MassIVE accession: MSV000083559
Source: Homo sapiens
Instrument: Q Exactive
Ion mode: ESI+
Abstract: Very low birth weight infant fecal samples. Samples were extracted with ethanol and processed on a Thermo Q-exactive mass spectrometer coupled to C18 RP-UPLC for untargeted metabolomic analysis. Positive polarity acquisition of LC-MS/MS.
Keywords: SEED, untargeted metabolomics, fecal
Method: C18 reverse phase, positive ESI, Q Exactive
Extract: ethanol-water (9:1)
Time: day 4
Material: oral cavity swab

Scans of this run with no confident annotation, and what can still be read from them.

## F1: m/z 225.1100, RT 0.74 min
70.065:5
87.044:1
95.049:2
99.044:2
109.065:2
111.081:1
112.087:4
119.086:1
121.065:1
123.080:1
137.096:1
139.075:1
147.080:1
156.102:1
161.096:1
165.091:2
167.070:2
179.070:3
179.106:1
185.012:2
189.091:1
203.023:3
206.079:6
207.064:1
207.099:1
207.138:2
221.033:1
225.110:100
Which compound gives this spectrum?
Mass differences fit H2O to 207.099. By mass alone: 87.044 C4H7O2+, 70.065 C4H8N+. No formula scored well. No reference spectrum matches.

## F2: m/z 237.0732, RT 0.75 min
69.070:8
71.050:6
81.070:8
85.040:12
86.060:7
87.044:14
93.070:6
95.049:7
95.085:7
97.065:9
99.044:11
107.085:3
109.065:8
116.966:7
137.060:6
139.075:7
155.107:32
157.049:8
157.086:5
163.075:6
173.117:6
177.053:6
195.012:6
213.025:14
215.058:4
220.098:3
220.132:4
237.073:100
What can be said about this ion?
Ion C10H14NaO5+, likely [M+Na]+ of C10H14O5; structure open.
Assigned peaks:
69.070: C5H9+
71.050: C4H7O+
81.070: C6H9+
87.044: C4H7O2+
93.070: C7H9+
95.049: C6H7O+
95.085: C7H11+
97.065: C6H9O+
99.044: C5H7O2+
107.085: C8H11+
109.065: C7H9O+
137.060: C8H9O2+
139.075: C8H11O2+ (C2H3NaO3 lost)
157.049: C7H9O4+ (C3H5NaO lost)
157.086: C8H13O3+ (C2HNaO2 lost)
163.075: C10H11O2+ (H3NaO3 lost)
177.053: C8H10NaO3+ (C2H4O2 lost)
237.073: precursor

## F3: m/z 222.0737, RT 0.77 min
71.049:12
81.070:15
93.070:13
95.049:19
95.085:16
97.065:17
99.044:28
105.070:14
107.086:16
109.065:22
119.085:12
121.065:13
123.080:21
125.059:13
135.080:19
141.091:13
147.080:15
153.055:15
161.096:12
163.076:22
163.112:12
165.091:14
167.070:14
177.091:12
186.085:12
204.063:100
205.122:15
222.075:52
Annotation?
Ion C9H13NNaO4+, likely [M+Na]+ of C9H13NO4; structure open. A better scan would help confirm this.
Assigned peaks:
71.049: C4H7O+
81.070: C6H9+
93.070: C7H9+
95.049: C6H7O+
95.085: C7H11+
97.065: C6H9O+
99.044: C5H7O2+
105.070: C8H9+
107.086: C8H11+
109.065: C7H9O+
119.085: C9H11+
121.065: C8H9O+
125.059: C7H9O2+ (C2H4NNaO2 lost)
135.080: C9H11O+ (H2NNaO3 lost)
141.091: C8H13O2+ (CNNaO2 lost)
153.055: C8H9O3+ (CH4NNaO lost)
167.070: C9H11O3+ (H2NNaO lost)
204.063: C9H11NNaO3+ (H2O lost)
222.075: precursor

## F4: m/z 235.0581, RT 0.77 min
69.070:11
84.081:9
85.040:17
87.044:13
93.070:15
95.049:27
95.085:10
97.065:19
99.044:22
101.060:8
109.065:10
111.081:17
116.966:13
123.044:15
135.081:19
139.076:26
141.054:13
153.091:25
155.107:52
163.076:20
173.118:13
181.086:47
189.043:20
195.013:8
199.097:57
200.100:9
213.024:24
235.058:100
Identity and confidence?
By mass alone: 95.085 C7H11+, 93.070 C7H9+, 87.044 C4H7O2+, 85.040 C3H5N2O+, 84.081 C5H10N+, 69.070 C5H9+. No formula scored well. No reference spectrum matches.

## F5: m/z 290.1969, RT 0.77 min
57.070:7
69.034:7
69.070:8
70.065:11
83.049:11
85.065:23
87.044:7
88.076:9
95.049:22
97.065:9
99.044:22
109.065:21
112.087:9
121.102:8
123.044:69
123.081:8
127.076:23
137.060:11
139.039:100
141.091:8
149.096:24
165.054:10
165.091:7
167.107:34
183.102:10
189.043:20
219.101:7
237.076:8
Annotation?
Tentative composition C14H28NO5+. A better scan would help confirm this.
Assigned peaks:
57.070: C4H9+
69.034: C4H5O+
69.070: C5H9+
70.065: C4H8N+
83.049: C5H7O+
85.065: C5H9O+
87.044: C4H7O2+
88.076: C4H10NO+
95.049: C6H7O+
97.065: C6H9O+
99.044: C5H7O2+
109.065: C7H9O+
123.044: C7H7O2+
127.076: C7H11O2+
137.060: C8H9O2+
139.039: C7H7O3+
141.091: C8H13O2+
149.096: C10H13O+

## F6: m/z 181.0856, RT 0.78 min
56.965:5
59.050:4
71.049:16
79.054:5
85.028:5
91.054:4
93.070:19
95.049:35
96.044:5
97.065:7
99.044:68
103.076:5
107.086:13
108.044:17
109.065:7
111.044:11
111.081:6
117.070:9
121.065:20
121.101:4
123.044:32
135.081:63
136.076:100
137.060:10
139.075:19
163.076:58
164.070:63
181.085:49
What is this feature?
Composition C10H13O3+; not identified further. A better scan would help confirm this.
Assigned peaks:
59.050: C3H7O+
71.049: C4H7O+
79.054: C6H7+
85.028: C4H5O2+ (C6H8O lost)
91.054: C7H7+ (C3H6O3 lost)
93.070: C7H9+ (C3H4O3 lost)
95.049: C6H7O+ (C4H6O2 lost)
97.065: C6H9O+ (C4H4O2 lost)
99.044: C5H7O2+ (C5H6O lost)
107.086: C8H11+ (C2H2O3 lost)
109.065: C7H9O+ (C3H4O2 lost)
111.044: C6H7O2+ (C4H6O lost)
111.081: C7H11O+ (C3H2O2 lost)
117.070: C9H9+ (CH2O2 + H2O lost)
121.065: C8H9O+ (C2H4O2 lost)
123.044: C7H7O2+ (C3H6O lost)
135.081: C9H11O+ (CH2O2 lost)
137.060: C8H9O2+ (C2H4O lost)
139.075: C8H11O2+ (C2H2O lost)
163.076: C10H11O2+ (H2O lost)
181.085: precursor

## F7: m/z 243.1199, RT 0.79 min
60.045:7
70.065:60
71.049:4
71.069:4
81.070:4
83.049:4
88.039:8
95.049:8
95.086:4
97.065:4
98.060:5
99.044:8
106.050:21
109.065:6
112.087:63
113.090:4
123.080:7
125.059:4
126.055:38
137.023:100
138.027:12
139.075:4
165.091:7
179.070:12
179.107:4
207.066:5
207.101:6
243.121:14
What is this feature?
By mass alone: 106.050 C3H8NO3+, 60.045 C2H6NO+. No formula scored well. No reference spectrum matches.

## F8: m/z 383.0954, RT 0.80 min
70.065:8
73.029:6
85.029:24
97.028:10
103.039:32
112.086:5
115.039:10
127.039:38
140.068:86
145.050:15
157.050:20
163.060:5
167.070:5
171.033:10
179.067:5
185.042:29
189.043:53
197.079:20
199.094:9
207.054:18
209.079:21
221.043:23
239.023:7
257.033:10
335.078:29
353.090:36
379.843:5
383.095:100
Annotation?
Ion C15H20NaO10+, likely [M+Na]+ of C15H20O10; structure open.
Assigned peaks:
73.029: C3H5O2+
85.029: C4H5O2+
97.028: C5H5O2+
103.039: C4H7O3+
115.039: C5H7O3+
127.039: C6H7O3+
145.050: C6H9O4+
157.050: C7H9O4+
163.060: C6H11O5+
167.070: C9H11O3+
179.067: C8H12NaO3+
185.042: C6H10NaO5+
197.079: C8H14NaO4+
199.094: C8H16NaO4+
209.079: C9H14NaO4+
221.043: C9H10NaO5+
383.095: precursor

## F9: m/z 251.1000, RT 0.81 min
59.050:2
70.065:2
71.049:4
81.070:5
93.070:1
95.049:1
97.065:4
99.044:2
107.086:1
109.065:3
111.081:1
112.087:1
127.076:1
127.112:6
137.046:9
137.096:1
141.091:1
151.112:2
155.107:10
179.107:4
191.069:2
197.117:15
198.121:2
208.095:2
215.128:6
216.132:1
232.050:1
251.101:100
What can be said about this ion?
Tentative composition C10H16N2NaO4+. Another ion of the same compound would help confirm this.
Assigned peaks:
59.050: C3H7O+
70.065: C4H8N+
71.049: C4H7O+
81.070: C6H9+
93.070: C7H9+
95.049: C6H7O+
97.065: C6H9O+
99.044: C5H7O2+
107.086: C8H11+
109.065: C7H9O+
111.081: C7H11O+
127.076: C7H11O2+
127.112: C8H15O+
137.096: C9H13O+
141.091: C8H13O2+
155.107: C9H15O2+ (CHN2NaO2 lost)
191.069: C9H12NaO3+ (CH4N2O lost)
208.095: C9H15NNaO3+ (HNCO lost)
251.101: precursor

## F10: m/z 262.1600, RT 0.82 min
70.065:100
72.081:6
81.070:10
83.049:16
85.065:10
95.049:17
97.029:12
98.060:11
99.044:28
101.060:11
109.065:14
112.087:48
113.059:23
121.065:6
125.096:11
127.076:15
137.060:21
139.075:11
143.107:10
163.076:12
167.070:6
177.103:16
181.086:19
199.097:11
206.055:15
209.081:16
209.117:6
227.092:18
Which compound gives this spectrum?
By mass alone: 101.060 C5H9O2+, 81.070 C6H9+, 72.081 C4H10N+, 70.065 C4H8N+. No formula scored well. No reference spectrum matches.

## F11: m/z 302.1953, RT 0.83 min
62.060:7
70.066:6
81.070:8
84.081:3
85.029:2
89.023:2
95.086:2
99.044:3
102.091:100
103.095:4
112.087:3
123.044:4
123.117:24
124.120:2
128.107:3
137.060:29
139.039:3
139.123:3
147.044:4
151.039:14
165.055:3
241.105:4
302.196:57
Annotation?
[M+H]+ of C15H27NO5; best candidate, uncertain: CC1(C)CC(OC(=O)CCC(=O)O)CC(C)(C)N1CCO.
Assigned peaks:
62.060: C2H8NO+
70.066: C4H8N+
81.070: C6H9+
102.091: C5H12NO+
123.044: C7H7O2+
123.117: C9H15+
137.060: C8H9O2+
151.039: C8H7O3+
302.196: precursor
Ranked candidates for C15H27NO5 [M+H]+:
CC1(C)CC(OC(=O)CCC(=O)O)CC(C)(C)N1CCO: 0.61
CC1(C)CC(O)CC(C)(C)N1CCOC(=O)CCC(=O)O: 0.05
CCON1C(C)(C)CC(OC(=O)CCC(=O)O)CC1(C)C: 0.04
CC(O)N1C(C)(C)CC(OC(=O)CCC(=O)O)CC1(C)C: 0.03
not listed: 0.27

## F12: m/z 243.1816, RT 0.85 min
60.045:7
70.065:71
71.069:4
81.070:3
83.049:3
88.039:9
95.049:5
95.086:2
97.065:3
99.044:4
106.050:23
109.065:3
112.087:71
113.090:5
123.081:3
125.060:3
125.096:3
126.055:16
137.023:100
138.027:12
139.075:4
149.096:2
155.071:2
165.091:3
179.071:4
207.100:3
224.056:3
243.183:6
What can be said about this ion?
By mass alone: 88.039 C3H6NO2+, 70.065 C4H8N+, 60.045 C2H6NO+. No formula scored well. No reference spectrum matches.

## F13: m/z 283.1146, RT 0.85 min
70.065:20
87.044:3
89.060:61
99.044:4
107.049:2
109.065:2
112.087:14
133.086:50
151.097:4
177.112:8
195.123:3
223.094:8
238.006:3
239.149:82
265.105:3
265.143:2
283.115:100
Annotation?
By mass alone: 89.060 C4H9O2+, 70.065 C4H8N+. No formula scored well. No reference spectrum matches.

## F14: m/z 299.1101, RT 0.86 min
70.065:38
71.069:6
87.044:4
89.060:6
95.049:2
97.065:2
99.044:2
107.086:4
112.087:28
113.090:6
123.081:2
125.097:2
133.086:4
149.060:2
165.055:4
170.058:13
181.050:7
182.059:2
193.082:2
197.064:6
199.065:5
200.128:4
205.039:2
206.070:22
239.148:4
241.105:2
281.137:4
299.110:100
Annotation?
By mass alone: 107.086 C8H11+, 89.060 C4H9O2+, 87.044 C4H7O2+, 70.065 C4H8N+. No formula scored well. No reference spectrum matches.

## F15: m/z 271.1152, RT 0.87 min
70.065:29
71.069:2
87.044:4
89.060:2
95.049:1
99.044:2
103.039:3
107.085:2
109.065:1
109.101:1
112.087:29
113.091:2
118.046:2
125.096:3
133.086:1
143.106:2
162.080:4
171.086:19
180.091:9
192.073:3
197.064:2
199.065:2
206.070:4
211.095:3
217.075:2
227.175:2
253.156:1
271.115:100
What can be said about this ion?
By mass alone: 107.085 C8H11+, 103.039 C4H7O3+, 89.060 C4H9O2+, 87.044 C4H7O2+, 70.065 C4H8N+. No formula scored well. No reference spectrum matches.

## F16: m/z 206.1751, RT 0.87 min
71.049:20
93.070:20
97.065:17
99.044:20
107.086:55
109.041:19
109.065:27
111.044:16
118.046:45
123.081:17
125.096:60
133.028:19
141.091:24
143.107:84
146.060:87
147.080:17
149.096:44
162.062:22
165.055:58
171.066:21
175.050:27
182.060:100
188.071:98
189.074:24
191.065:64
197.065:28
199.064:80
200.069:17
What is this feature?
Ion C10H24NO3+, likely [M+NH4]+ of C10H20O3; structure open. Much of the strong signal is not assigned to this ion.

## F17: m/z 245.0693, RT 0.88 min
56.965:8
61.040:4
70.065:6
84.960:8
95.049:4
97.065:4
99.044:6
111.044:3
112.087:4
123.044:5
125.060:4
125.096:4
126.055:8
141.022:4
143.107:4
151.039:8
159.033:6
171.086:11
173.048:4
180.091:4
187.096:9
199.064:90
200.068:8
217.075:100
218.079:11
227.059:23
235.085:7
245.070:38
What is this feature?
Reads as metal adduct ion.

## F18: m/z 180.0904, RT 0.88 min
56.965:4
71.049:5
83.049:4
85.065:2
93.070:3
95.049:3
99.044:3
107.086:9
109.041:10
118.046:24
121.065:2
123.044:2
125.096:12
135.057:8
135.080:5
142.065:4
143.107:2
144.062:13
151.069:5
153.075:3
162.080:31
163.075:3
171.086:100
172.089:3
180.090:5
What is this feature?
Mass differences fit H2O to 162.080. By mass alone: 107.086 C8H11+. No formula scored well. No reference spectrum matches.

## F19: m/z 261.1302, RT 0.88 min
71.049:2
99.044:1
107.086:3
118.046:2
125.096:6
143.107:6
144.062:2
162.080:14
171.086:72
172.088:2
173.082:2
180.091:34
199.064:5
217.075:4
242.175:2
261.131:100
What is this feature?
Composition C10H22NaO6+; not identified further. Another ion of the same compound would help confirm this.
